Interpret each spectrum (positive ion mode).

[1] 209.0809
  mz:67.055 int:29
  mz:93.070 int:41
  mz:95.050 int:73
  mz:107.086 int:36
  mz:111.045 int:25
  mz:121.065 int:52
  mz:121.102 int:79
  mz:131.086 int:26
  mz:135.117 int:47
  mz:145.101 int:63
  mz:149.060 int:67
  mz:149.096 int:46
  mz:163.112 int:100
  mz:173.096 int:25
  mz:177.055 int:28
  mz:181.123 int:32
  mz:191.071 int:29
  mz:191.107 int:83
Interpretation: Losses from the precursor: H2O to 191.071, CH4O to 177.055, C2H4O2 to 149.060. Composition C11H13O4+; not identified further. Elutes at 11.1 min.

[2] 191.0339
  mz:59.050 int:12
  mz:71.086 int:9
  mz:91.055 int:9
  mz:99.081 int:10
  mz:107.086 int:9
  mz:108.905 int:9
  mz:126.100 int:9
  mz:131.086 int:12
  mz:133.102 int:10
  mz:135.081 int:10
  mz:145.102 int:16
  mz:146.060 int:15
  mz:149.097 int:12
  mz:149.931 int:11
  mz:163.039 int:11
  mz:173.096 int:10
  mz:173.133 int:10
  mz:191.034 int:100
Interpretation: Losses from the precursor: CO to 163.039. Ion formula probably C10H7O4+. Elutes at 11.2 min.

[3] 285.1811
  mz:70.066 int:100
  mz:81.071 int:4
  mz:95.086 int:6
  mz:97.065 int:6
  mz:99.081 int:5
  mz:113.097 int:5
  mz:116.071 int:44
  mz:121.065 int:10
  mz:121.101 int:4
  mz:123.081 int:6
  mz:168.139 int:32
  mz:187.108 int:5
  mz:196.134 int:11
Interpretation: C14H25N2O4+; most likely C14H24N2O4 as [M+H]+. No structure assigned. Class: Carboxylic acids and derivatives. Elutes at 11.2 min.

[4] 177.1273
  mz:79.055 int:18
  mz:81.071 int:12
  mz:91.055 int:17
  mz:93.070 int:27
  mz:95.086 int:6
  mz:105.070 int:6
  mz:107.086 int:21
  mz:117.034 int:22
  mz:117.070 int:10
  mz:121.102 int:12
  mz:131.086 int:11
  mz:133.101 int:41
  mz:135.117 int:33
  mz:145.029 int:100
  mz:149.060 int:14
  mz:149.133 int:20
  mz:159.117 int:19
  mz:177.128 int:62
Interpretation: Losses from the precursor: H2O to 159.117, CO to 149.133, C2H2O to 135.117, C2H6O to 131.086. Composition C12H17O+; not identified further. Elutes at 11.2 min.

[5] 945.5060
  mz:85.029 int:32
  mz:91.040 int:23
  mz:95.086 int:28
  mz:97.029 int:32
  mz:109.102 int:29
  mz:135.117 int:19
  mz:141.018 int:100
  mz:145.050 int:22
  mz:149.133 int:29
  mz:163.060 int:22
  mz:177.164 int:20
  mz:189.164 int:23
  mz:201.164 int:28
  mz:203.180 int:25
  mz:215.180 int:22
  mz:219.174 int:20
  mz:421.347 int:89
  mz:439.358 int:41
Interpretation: C47H77O19+; most likely C47H76O19 as [M+H]+. No structure assigned. Elutes at 11.2 min.
Chance of each structure for C47H76O19 [M+H]+: Kudzusaponin SA2, CC1(C)CC2C3=CCC4C5(C)CCC(OC6OC(C(=O)O)C(O)C(O)C6OC6OC(CO)C(O)C(O)C6O)C(C)(CO)C5CCC4(C)C3(C)CCC2(C)C(OC2OCC(O)C(O)C2O)C1O, p=0.15; other, p=0.85

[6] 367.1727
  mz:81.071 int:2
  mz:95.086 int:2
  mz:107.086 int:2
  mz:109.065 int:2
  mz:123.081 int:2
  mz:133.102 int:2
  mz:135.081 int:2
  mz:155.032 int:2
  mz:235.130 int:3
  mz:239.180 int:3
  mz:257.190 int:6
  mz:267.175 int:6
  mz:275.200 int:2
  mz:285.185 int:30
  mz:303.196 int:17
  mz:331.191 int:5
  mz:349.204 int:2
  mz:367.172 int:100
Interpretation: Composition C17H28NaO7+; not identified further. Another ion of the same compound would help confirm this. Elutes at 11.3 min.

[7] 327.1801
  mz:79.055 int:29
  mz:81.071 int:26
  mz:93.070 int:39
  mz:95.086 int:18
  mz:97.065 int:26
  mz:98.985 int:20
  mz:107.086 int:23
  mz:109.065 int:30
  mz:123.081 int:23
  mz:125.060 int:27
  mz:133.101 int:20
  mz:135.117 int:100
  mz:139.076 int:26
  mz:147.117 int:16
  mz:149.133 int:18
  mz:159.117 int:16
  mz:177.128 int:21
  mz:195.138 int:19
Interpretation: Losses from the precursor: C5H8O4 to 195.138, C6H12O6 to 147.117. C17H27O6+; most likely C17H26O6 as [M+H]+. No structure assigned. Elutes at 11.3 min.

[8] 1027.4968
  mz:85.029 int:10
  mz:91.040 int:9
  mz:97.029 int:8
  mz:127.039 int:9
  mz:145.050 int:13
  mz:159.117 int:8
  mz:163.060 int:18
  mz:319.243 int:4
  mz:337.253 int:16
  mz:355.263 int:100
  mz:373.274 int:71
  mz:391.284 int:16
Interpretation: Low-mass fragments fit 159.117 C12H15+, 97.029 C5H5O2+, 91.040 C3H7O3+, 85.029 C4H5O2+. Formula: undetermined. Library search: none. Elutes at 11.3 min.

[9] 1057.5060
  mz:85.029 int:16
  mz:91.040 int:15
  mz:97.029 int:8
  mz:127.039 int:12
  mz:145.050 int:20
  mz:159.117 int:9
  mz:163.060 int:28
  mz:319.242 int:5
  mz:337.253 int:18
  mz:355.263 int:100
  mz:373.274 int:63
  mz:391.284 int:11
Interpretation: Low-mass fragments fit 159.117 C12H15+, 97.029 C5H5O2+, 91.040 C3H7O3+, 85.029 C4H5O2+. Formula: undetermined. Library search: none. Elutes at 11.3 min.

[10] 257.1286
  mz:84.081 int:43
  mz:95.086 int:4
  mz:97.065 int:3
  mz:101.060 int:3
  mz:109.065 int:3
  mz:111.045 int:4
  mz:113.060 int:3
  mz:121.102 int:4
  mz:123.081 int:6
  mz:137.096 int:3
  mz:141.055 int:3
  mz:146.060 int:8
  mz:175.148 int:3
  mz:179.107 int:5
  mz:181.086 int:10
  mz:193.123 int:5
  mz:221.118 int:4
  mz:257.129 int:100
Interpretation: Ion formula probably C15H17N2O2+. Elutes at 11.4 min.

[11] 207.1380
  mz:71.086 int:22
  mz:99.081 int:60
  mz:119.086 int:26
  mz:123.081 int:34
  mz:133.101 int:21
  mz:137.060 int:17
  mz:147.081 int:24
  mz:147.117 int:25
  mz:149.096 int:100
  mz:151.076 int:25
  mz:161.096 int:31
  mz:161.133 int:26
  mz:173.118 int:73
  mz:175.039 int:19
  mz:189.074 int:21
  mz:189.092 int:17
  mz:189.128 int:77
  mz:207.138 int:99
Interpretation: Losses from the precursor: H2O to 189.128, CH2O2 to 161.133, C2H6O to 161.096, C2H4O2 to 147.117. C13H19O2+; most likely C13H18O2 as [M+H]+. No structure assigned. Elutes at 11.4 min.
Chance of each structure for C13H18O2 [M+H]+: 4-Oxo-b-ionone, CC(=O)C=CC1=C(C)C(=O)CCC1(C)C, p=0.07; CC1=CCC2(O1)C(C)=CC(=O)CC2(C)C, p=0.06; 3,5,5-trimethyl-4-[(E)-3-oxobut-1-enyl]cyclohex-3-en-1-one, CC(=O)C=CC1=C(C)CC(=O)CC1(C)C, p=0.05; other, p=0.82

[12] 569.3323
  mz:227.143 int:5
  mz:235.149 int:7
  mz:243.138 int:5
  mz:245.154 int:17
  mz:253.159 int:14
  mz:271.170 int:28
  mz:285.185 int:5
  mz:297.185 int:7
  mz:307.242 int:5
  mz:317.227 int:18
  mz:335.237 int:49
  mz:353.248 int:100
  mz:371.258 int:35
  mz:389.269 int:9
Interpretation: C30H49O10+; most likely C30H48O10 as [M+H]+. No structure assigned. Some main peaks are unassigned, so the spectrum may be mixed. Elutes at 11.6 min.

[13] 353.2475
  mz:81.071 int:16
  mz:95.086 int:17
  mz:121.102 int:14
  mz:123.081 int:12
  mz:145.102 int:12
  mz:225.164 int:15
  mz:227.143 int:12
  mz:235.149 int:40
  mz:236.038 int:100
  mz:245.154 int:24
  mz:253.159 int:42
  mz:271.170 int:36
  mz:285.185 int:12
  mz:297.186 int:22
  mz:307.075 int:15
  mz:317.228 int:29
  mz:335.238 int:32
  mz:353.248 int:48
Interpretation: Losses from the precursor: H2O to 335.238, 2 H2O to 317.228, C4H8 to 297.186, C5H8 to 285.185. Composition C24H33O2+; not identified further. Class: Steroids and steroid derivatives. Elutes at 11.6 min.

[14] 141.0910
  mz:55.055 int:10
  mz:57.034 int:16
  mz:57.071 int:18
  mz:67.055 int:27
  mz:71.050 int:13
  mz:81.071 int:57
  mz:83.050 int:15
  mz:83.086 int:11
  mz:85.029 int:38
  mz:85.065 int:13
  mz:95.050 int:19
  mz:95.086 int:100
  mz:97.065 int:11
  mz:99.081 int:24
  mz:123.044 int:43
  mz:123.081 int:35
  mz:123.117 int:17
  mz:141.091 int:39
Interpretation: Losses from the precursor: H2O to 123.081, CH2O2 to 95.086, C4H8 to 85.029, C2H4O2 to 81.071. C8H13O2+; most likely C8H12O2 as [M+H]+. No structure assigned. Elutes at 11.7 min.

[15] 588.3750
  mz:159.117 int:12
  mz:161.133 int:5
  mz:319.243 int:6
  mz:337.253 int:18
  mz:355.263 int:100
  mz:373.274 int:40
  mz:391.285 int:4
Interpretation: C30H54NO10+; most likely C30H50O10 as [M+NH4]+. No structure assigned. Some main peaks are unassigned, so the spectrum may be mixed. Elutes at 11.8 min.

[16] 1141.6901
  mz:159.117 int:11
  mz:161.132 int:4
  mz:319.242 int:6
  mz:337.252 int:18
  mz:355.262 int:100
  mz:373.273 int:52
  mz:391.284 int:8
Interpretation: Ion formula probably C60H101O20+. Elutes at 11.8 min.

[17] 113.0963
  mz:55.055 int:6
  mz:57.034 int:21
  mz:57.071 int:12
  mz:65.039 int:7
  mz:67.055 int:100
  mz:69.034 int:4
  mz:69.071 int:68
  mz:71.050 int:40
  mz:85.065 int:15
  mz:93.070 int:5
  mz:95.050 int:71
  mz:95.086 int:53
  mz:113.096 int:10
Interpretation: Losses from the precursor: H2O to 95.086, C3H6 to 71.050, C2H6O to 67.055, C4H8 to 57.034. C7H13O+; most likely C7H12O as [M+H]+. No structure assigned. Elutes at 11.8 min.
Chance of each structure for C7H12O [M+H]+: 4-Heptenal, CCC=CCCC=O, p=0.08; 1-Hepten-3-one, C=CC(=O)CCCC, p=0.04; 3-ethylpenta-1,4-dien-3-ol, C=CC(O)(C=C)CC, p=0.04; 1,6-Heptadien-4-ol, C=CCC(O)CC=C, p=0.03; other, p=0.81

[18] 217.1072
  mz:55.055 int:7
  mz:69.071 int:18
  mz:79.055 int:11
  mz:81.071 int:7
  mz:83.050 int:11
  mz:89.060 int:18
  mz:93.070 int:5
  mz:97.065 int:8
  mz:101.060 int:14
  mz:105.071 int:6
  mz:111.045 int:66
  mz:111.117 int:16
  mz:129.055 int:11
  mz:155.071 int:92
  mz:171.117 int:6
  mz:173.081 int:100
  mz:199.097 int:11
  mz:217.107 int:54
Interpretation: Losses from the precursor: H2O to 199.097. C10H17O5+; most likely C10H16O5 as [M+H]+. No structure assigned. Elutes at 11.8 min.
Chance of each structure: Lactone G (AA-DEG), O=C1CCCCC(=O)OCCOCCO1 as [M+H]+, p=0.30; bis(2-hydroxyethyl) hexanedioate, O=C(CCCCC(=O)OCCO)OCCO as [M+H-H2O]+, p=0.06; other, p=0.64

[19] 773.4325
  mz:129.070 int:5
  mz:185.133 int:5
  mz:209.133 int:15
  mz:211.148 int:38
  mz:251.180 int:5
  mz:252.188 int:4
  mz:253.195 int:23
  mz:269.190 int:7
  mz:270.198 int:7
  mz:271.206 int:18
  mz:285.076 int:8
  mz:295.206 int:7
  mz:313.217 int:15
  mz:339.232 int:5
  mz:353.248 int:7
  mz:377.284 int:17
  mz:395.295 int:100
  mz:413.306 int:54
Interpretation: C39H65O15+; most likely C39H64O15 as [M+H]+. No structure assigned. Class: Steroids and steroid derivatives. Elutes at 11.9 min.

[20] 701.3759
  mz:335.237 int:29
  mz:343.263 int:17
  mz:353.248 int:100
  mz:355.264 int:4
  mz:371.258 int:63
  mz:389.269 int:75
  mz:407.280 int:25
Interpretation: Ion formula probably C35H57O14+. Elutes at 11.9 min.

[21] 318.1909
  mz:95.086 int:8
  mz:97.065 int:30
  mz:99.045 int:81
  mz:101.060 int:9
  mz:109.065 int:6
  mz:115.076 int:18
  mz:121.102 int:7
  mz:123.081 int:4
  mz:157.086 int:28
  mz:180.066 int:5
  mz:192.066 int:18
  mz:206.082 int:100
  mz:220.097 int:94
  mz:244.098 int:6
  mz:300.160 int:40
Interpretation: Composition C15H28NO6+; not identified further. This scan alone may not settle the call. Elutes at 12.0 min.

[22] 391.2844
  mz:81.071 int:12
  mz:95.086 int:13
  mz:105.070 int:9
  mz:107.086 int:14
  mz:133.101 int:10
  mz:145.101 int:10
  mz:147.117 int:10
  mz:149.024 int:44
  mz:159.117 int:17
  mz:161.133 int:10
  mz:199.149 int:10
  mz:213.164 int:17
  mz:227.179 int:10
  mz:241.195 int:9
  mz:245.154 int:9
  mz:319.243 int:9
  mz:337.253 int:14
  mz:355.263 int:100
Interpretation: Losses from the precursor: 2 H2O to 355.263, 3 H2O to 337.253. Likely 12-Ketolithocholic acid, CC(CCC(=O)O)C1CCC2C3CCC4CC(O)CCC4(C)C3CC(=O)C12C or a close isomer (C24H38O4, [M+H]+). Class: Steroids and steroid derivatives. Elutes at 12.0 min.
Chance of each structure for C24H38O4 [M+H]+: 12-Ketolithocholic acid, CC(CCC(=O)O)C1CCC2C3CCC4CC(O)CCC4(C)C3CC(=O)C12C, p=0.28; 3beta-Hydroxy-11-oxo-5beta-cholan-24-oic Acid, CC(CCC(=O)O)C1CCC2C3CCC4CC(O)CCC4(C)C3C(=O)CC12C, p=0.12; 3alpha,7beta-Dihydroxy-5beta-chol-22-en-24-oic Acid, CC(C=CC(=O)O)C1CCC2C3C(O)CC4CC(O)CCC4(C)C3CCC12C, p=0.06; 7beta-Hydroxy-12-oxo-5beta-cholan-24-oic Acid, CC(CCC(=O)O)C1CCC2C3C(O)CC4CCCCC4(C)C3CC(=O)C12C, p=0.05; other, p=0.49

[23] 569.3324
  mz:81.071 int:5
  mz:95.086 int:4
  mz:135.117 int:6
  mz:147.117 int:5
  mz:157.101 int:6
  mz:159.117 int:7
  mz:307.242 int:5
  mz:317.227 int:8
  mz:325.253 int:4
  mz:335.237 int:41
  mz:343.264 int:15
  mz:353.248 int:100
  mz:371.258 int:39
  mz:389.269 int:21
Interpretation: Losses from the precursor: C6H12O6 to 389.269. C30H49O10+; most likely C30H48O10 as [M+H]+. No structure assigned. Some main peaks are unassigned, so the spectrum may be mixed. Elutes at 12.0 min.

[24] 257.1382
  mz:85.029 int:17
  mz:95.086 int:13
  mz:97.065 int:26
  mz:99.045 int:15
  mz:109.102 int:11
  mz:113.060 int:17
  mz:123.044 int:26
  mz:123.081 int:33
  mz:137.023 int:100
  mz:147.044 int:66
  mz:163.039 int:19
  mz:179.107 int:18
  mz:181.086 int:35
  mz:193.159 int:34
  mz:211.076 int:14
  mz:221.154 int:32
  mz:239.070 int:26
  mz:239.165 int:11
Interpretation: Losses from the precursor: C6H10O5 to 95.086. Ion formula probably C13H21O5+. Elutes at 12.0 min.

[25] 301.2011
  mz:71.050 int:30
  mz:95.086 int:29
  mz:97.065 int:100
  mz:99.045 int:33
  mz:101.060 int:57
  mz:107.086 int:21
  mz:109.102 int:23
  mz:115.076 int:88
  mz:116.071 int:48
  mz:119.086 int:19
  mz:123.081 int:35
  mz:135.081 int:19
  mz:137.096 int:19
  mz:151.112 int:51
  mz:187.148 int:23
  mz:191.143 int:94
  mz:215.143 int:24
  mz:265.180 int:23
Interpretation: Losses from the precursor: 2 H2O to 265.180. Low-mass fragments fit 115.076 C6H11O2+, 109.102 C8H13+, 107.086 C8H11+, 101.060 C5H9O2+, 99.045 C5H7O2+, 97.065 C6H9O+, 95.086 C7H11+, 71.050 C4H7O+. Formula: undetermined. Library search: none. Elutes at 12.2 min.

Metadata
Sample origin: Mus musculus
Acquired on: Q-Exactive
Study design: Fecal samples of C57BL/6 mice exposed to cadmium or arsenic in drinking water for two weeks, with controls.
Material: feces
Time: 2 weeks exposure
Medium: drinking water
Strain: C57BL/6
Method: nanoLC Q-Exactive positive DDA
Data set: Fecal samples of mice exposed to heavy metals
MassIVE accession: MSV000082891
